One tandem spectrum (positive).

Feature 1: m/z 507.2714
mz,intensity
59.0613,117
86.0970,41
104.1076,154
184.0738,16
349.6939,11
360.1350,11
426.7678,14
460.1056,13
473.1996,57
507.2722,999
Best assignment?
Small ions: 104.1076 C5H14NO+, 86.0970 C5H12N+, 59.0613 C2H7N2+. Often a marker: 104.1076 (choline); isomers are possible. No confident formula. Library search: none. Retention time: 3.9 min.

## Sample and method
Sample origin: Homo sapiens
Mass spectrometer: Q-Exactive
Preparation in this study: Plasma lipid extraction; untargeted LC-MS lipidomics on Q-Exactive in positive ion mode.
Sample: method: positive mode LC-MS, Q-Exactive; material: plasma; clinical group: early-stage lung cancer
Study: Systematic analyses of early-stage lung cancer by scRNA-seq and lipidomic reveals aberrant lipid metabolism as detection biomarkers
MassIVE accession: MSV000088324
